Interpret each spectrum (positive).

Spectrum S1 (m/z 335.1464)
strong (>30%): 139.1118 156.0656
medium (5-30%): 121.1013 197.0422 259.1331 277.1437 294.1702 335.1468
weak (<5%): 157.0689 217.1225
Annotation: Tentative composition C16H24NaO6+. Another ion of the same compound would help confirm this. Much of the strong signal is not assigned to this ion. RT 4.2 min.

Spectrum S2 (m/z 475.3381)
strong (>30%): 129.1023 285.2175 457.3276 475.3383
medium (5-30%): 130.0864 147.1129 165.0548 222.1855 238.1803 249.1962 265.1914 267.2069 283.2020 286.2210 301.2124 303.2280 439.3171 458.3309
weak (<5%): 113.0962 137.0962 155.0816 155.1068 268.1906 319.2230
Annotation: Tentative composition C24H47N2O7+. Estimated probability 0.56. RT 4.2 min.
Assigned peaks: 113.0962 = C7H13O+; 129.1023 = C6H13N2O+; 130.0864 = C6H12NO2+; 137.0962 = C9H13O+; 147.1129 = C6H15N2O2+; 155.1068 = C9H15O2+; 165.0548 = C9H9O3+; 222.1855 = C14H24NO+; 238.1803 = C14H24NO2+; 249.1962 = C15H25N2O+; 267.2069 = C15H27N2O2+; 283.2020 = C15H27N2O3+; 285.2175 = C15H29N2O3+; 301.2124 = C15H29N2O4+; 303.2280 = C15H31N2O4+; 319.2230 = C15H31N2O5+; 439.3171 = C24H43N2O5+ (2 H2O lost); 457.3276 = C24H45N2O6+ (H2O lost); 475.3383 = C24H47N2O7+ precursor

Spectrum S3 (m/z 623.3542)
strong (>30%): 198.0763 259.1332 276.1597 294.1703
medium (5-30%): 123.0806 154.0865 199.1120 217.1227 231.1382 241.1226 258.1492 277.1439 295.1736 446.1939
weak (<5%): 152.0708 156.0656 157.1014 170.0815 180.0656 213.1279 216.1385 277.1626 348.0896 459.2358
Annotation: Tentative composition C32H51N2O10+. Estimated probability 0.56. RT 4.2 min.
Assigned peaks: 123.0806 = C8H11O+; 152.0708 = C8H10NO2+; 154.0865 = C8H12NO2+; 170.0815 = C8H12NO3+; 180.0656 = C9H10NO3+; 198.0763 = C9H12NO4+; 199.1120 = C14H15O+; 217.1227 = C14H17O2+; 231.1382 = C15H19O2+; 241.1226 = C16H17O2+; 258.1492 = C16H20NO2+; 259.1332 = C16H19O3+; 276.1597 = C16H22NO3+; 277.1439 = C16H21O4+; 294.1703 = C16H24NO4+; 446.1939 = C24H30O8+•

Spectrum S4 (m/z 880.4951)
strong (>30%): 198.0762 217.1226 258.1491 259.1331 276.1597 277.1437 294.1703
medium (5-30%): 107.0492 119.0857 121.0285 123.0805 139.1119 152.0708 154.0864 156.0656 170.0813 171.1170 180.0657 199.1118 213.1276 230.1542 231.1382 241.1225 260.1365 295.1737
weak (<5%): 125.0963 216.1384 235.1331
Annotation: By mass alone: 171.1170 C13H15+, 152.0708 C8H10NO2+, 119.0857 C9H11+. RT 4.2 min.

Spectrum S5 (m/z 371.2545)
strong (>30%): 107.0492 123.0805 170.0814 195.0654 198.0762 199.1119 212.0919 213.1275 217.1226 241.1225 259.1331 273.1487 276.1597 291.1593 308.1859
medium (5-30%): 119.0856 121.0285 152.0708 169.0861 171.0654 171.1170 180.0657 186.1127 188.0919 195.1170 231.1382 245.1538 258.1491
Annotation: Ion C19H35N2O5+, likely [M+H]+ of C19H34N2O5; structure open. This scan alone may not settle the call. Estimated probability 0.87. RT 4.4 min.
Assigned peaks: 107.0492 = C7H7O+; 119.0856 = C9H11+; 121.0285 = C7H5O2+; 123.0805 = C8H11O+; 152.0708 = C8H10NO2+; 169.0861 = C9H13O3+; 170.0814 = C8H12NO3+; 171.0654 = C8H11O4+; 171.1170 = C13H15+; 180.0657 = C9H10NO3+; 186.1127 = C9H16NO3+; 188.0919 = C8H14NO4+; 195.0654 = C10H11O4+; 195.1170 = C15H15+; 198.0762 = C9H12NO4+; 199.1119 = C14H15O+; 212.0919 = C10H14NO4+; 245.1538 = C16H21O2+; 258.1491 = C16H20NO2+; 276.1597 = C16H22NO3+ (C3H13NO2 lost); 308.1859 = C17H26NO4+ (C2H9NO lost)

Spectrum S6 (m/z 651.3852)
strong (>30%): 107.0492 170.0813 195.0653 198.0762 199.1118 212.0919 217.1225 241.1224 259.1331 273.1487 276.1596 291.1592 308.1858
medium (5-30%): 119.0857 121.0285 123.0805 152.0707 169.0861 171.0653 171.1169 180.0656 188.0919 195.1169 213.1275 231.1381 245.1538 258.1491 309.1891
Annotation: Tentative composition C34H55N2O10+. Estimated probability 0.77. RT 4.4 min.
Assigned peaks: 107.0492 = C7H7O+; 119.0857 = C9H11+; 121.0285 = C7H5O2+; 123.0805 = C8H11O+; 152.0707 = C8H10NO2+; 169.0861 = C9H13O3+; 170.0813 = C8H12NO3+; 171.0653 = C8H11O4+; 171.1169 = C13H15+; 180.0656 = C9H10NO3+; 188.0919 = C8H14NO4+; 195.0653 = C10H11O4+; 195.1169 = C15H15+; 198.0762 = C9H12NO4+; 199.1118 = C14H15O+; 212.0919 = C10H14NO4+; 213.1275 = C15H17O+; 217.1225 = C14H17O2+; 231.1381 = C15H19O2+; 241.1224 = C16H17O2+; 245.1538 = C16H21O2+; 258.1491 = C16H20NO2+; 259.1331 = C16H19O3+; 273.1487 = C17H21O3+; 276.1596 = C16H22NO3+; 291.1592 = C17H23O4+; 308.1858 = C17H26NO4+

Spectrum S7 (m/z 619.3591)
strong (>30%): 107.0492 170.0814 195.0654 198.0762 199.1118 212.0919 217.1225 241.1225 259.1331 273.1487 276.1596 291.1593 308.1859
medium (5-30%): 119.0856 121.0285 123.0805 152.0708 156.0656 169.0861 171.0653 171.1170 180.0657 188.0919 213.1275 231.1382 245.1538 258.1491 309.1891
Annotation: Tentative composition C33H51N2O9+. This scan alone may not settle the call. Estimated probability 0.75. RT 4.4 min.
Assigned peaks: 107.0492 = C7H7O+; 119.0856 = C9H11+; 121.0285 = C7H5O2+; 123.0805 = C8H11O+; 152.0708 = C8H10NO2+; 156.0656 = C7H10NO3+; 169.0861 = C9H13O3+; 170.0814 = C8H12NO3+; 171.0653 = C8H11O4+; 171.1170 = C13H15+; 180.0657 = C9H10NO3+; 188.0919 = C8H14NO4+; 195.0654 = C10H11O4+; 198.0762 = C9H12NO4+; 199.1118 = C14H15O+; 212.0919 = C10H14NO4+; 213.1275 = C15H17O+; 217.1225 = C14H17O2+; 231.1382 = C15H19O2+; 241.1225 = C16H17O2+; 245.1538 = C16H21O2+; 258.1491 = C16H20NO2+; 259.1331 = C16H19O3+; 273.1487 = C17H21O3+; 276.1596 = C16H22NO3+; 291.1593 = C17H23O4+; 308.1859 = C17H26NO4+

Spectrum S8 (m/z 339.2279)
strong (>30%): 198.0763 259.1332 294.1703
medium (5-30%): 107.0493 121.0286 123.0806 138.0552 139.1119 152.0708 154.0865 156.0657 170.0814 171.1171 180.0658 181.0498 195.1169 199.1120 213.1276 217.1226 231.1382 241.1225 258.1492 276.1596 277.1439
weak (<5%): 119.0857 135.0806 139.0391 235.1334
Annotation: Mass differences fit C2H7N to 294.1703. By mass alone: 171.1171 C13H15+, 156.0657 C7H10NO3+, 154.0865 C8H12NO2+, 152.0708 C8H10NO2+, 139.1119 C9H15O+, 138.0552 C7H8NO2+, 123.0806 C8H11O+, 107.0493 C7H7O+. RT 4.4 min.

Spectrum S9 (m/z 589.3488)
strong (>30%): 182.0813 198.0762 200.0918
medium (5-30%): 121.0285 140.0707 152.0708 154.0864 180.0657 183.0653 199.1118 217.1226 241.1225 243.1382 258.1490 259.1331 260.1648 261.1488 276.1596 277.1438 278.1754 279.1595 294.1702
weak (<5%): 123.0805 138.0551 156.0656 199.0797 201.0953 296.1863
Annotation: Tentative composition C32H49N2O8+. Estimated probability 0.52. RT 4.6 min.
Assigned peaks: 121.0285 = C7H5O2+; 138.0551 = C7H8NO2+; 140.0707 = C7H10NO2+; 152.0708 = C8H10NO2+; 154.0864 = C8H12NO2+; 156.0656 = C7H10NO3+; 180.0657 = C9H10NO3+; 182.0813 = C9H12NO3+; 183.0653 = C9H11O4+; 198.0762 = C9H12NO4+; 199.1118 = C14H15O+; 200.0918 = C9H14NO4+; 217.1226 = C14H17O2+; 241.1225 = C16H17O2+; 243.1382 = C16H19O2+; 258.1490 = C16H20NO2+; 259.1331 = C16H19O3+; 260.1648 = C16H22NO2+; 261.1488 = C16H21O3+; 276.1596 = C16H22NO3+; 277.1438 = C16H21O4+; 278.1754 = C16H24NO3+; 279.1595 = C16H23O4+; 294.1702 = C16H24NO4+; 296.1863 = C16H26NO4+

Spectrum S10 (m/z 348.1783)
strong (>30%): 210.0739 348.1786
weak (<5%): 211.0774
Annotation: Tentative composition C17H27NNaO5+. Estimated probability 0.66. RT 4.6 min.
Assigned peaks: 210.0739 = C8H13NNaO4+; 348.1786 = C17H27NNaO5+ precursor

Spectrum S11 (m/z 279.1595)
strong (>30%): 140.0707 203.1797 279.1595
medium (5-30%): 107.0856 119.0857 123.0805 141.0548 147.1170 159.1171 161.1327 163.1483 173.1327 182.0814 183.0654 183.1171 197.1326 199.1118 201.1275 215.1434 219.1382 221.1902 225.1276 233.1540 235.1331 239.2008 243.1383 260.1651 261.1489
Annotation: Ion C16H23O4+, likely [M+H]+ of C16H22O4; structure open. Estimated probability 0.83. RT 4.6 min.
Assigned peaks: 107.0856 = C8H11+; 119.0857 = C9H11+; 123.0805 = C8H11O+; 141.0548 = C7H9O3+; 147.1170 = C11H15+; 159.1171 = C12H15+; 161.1327 = C12H17+; 163.1483 = C12H19+; 173.1327 = C13H17+; 183.0654 = C9H11O4+ (C7H12 lost); 183.1171 = C14H15+ (C2H8O4 lost); 197.1326 = C15H17+ (CH6O4 lost); 199.1118 = C14H15O+ (C2H8O3 lost); 201.1275 = C14H17O+ (C2H6O3 lost); 215.1434 = C15H19O+ (CH2O2 + H2O lost); 219.1382 = C14H19O2+ (C2H4O2 lost); 225.1276 = C16H17O+ (3 H2O lost); 233.1540 = C15H21O2+ (CH2O2 lost); 235.1331 = C14H19O3+ (C2H4O lost); 243.1383 = C16H19O2+ (2 H2O lost); 261.1489 = C16H21O3+ (H2O lost); 279.1595 = C16H23O4+ precursor

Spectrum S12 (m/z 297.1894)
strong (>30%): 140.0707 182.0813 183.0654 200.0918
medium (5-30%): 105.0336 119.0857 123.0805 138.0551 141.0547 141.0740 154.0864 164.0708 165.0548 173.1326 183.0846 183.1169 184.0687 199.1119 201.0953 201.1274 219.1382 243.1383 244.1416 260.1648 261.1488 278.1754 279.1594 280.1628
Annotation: By mass alone: 119.0857 C9H11+. Formula candidates: C12H26N4NaO3+ (64% of fragment height). RT 4.6 min.

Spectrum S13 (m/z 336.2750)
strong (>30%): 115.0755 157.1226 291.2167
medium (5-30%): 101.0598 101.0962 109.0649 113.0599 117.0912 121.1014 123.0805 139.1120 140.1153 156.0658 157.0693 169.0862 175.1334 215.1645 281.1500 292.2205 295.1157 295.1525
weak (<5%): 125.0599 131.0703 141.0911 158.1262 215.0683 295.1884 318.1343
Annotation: Ion C17H38NO5+, likely [M+NH4]+ of C17H34O5; structure open. Estimated probability 0.85. RT 4.7 min.
Assigned peaks: 101.0598 = C5H9O2+; 101.0962 = C6H13O+; 109.0649 = C7H9O+; 113.0599 = C6H9O2+; 115.0755 = C6H11O2+; 117.0912 = C6H13O2+; 121.1014 = C9H13+; 123.0805 = C8H11O+; 125.0599 = C7H9O2+; 131.0703 = C6H11O3+; 139.1120 = C9H15O+; 141.0911 = C8H13O2+; 157.1226 = C9H17O2+; 169.0862 = C9H13O3+; 175.1334 = C9H19O3+; 291.2167 = C15H31O5+ (C2H7N lost)

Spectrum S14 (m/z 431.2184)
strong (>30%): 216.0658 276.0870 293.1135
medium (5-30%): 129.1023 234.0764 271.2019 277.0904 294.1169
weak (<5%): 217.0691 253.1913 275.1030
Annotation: Ion C23H31N2O6+, likely [M+H]+ of C23H30N2O6; structure open. Estimated probability 0.83. RT 4.7 min.
Assigned peaks: 129.1023 = C6H13N2O+; 216.0658 = C12H10NO3+; 234.0764 = C12H12NO4+; 275.1030 = C14H15N2O4+; 276.0870 = C14H14NO5+; 293.1135 = C14H17N2O5+

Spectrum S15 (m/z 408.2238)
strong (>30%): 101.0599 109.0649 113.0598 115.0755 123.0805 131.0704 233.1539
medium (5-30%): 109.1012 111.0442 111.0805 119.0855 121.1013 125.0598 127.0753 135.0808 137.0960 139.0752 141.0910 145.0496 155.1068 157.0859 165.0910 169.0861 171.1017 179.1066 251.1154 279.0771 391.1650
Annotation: Ion C18H34NO9+, likely [M+NH4]+ of C18H30O9; structure open. Estimated probability 0.74. RT 4.7 min.
Assigned peaks: 101.0599 = C5H9O2+; 109.0649 = C7H9O+; 109.1012 = C8H13+; 111.0442 = C6H7O2+; 111.0805 = C7H11O+; 113.0598 = C6H9O2+; 115.0755 = C6H11O2+; 119.0855 = C9H11+; 121.1013 = C9H13+; 123.0805 = C8H11O+; 125.0598 = C7H9O2+; 127.0753 = C7H11O2+; 131.0704 = C6H11O3+; 135.0808 = C9H11O+; 137.0960 = C9H13O+; 139.0752 = C8H11O2+; 141.0910 = C8H13O2+; 145.0496 = C6H9O4+; 155.1068 = C9H15O2+; 157.0859 = C8H13O3+; 165.0910 = C10H13O2+; 169.0861 = C9H13O3+; 171.1017 = C9H15O3+; 179.1066 = C11H15O2+; 233.1539 = C15H21O2+

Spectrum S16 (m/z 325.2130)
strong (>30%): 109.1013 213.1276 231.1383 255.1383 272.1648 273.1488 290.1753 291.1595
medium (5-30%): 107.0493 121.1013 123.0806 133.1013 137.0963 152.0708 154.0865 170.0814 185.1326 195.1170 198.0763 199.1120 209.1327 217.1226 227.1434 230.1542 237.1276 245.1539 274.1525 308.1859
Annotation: Ion C17H29N2O4+, likely [M+NH4]+ of C17H25NO4; structure open. Estimated probability 0.84. RT 4.7 min.
Structure candidates for C17H25NO4 [M+NH4]+, most likely first: 9-Methylstreptimidone, CC=CC(C)=CC(C)C(=O)CC(O)CC1CC(=O)NC(=O)C1 (0.05); Antibiotic S 632-C, CC=CC(C)=CC(C)C(=O)CC1CC(CC(N)=O)CC(=O)O1 (0.05); not listed (0.90)
Assigned peaks: 107.0493 = C7H7O+; 109.1013 = C8H13+; 121.1013 = C9H13+; 123.0806 = C8H11O+; 133.1013 = C10H13+; 137.0963 = C9H13O+; 152.0708 = C8H10NO2+; 154.0865 = C8H12NO2+; 170.0814 = C8H12NO3+; 185.1326 = C14H17+; 195.1170 = C15H15+; 198.0763 = C9H12NO4+; 199.1120 = C14H15O+; 209.1327 = C16H17+; 213.1276 = C15H17O+; 217.1226 = C14H17O2+; 227.1434 = C16H19O+ (CH10N2O3 lost); 230.1542 = C15H20NO+ (C2H9NO3 lost); 231.1383 = C15H19O2+ (C2H10N2O2 lost); 245.1539 = C16H21O2+ (CH8N2O2 lost); 272.1648 = C17H22NO2+ (2 H2O + NH3 lost); 290.1753 = C17H24NO3+ (H2O + NH3 lost); 308.1859 = C17H26NO4+ (NH3 lost)

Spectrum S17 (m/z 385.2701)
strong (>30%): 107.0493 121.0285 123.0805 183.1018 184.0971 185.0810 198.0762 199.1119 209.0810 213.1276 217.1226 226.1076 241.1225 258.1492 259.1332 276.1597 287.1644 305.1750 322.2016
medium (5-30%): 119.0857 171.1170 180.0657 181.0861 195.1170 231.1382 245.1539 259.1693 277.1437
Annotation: By mass alone: 171.1170 C13H15+, 119.0857 C9H11+, 107.0493 C7H7O+. RT 4.8 min.

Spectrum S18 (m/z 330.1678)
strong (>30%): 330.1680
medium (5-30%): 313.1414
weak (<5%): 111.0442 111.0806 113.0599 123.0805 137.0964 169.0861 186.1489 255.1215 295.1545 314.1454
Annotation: Ion C17H25NNaO4+, likely [M+Na]+ of C17H25NO4; structure open. Another ion of the same compound would help confirm this. Estimated probability 0.80. RT 4.8 min.
Assigned peaks: 111.0442 = C6H7O2+; 111.0806 = C7H11O+; 113.0599 = C6H9O2+; 123.0805 = C8H11O+; 137.0964 = C9H13O+; 169.0861 = C9H13O3+; 186.1489 = C10H20NO2+; 313.1414 = C17H22NaO4+ (NH3 lost); 330.1680 = C17H25NNaO4+ precursor

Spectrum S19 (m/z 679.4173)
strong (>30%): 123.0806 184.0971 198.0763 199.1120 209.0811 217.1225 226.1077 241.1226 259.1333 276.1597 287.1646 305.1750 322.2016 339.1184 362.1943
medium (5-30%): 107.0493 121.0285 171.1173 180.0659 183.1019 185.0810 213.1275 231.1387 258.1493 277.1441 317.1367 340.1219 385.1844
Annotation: Tentative composition C36H59N2O10+. Estimated probability 0.53. RT 4.8 min.
Assigned peaks: 107.0493 = C7H7O+; 121.0285 = C7H5O2+; 123.0806 = C8H11O+; 171.1173 = C13H15+; 180.0659 = C9H10NO3+; 183.1019 = C10H15O3+; 184.0971 = C9H14NO3+; 185.0810 = C9H13O4+; 198.0763 = C9H12NO4+; 199.1120 = C14H15O+; 209.0811 = C11H13O4+; 213.1275 = C15H17O+; 217.1225 = C14H17O2+; 226.1077 = C11H16NO4+; 231.1387 = C15H19O2+; 241.1226 = C16H17O2+; 258.1493 = C16H20NO2+; 259.1333 = C16H19O3+; 276.1597 = C16H22NO3+; 277.1441 = C16H21O4+; 287.1646 = C18H23O3+; 305.1750 = C18H25O4+; 322.2016 = C18H28NO4+; 385.1844 = C19H29O8+

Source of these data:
Organism or sample type: Streptomyces sp.
Acquired on: Q Exactive
Preparation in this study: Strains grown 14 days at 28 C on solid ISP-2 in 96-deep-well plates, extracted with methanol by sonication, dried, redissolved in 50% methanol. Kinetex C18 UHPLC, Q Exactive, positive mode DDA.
Run details: material: culture extract; method: C18 reversed phase, positive mode DDA, Q Exactive; medium: ISP-2 agar; extract: methanol; time: 14 days
Title: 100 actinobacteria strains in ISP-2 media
Tags: Streptomyces, Natural Products, Actinobacteria
Repository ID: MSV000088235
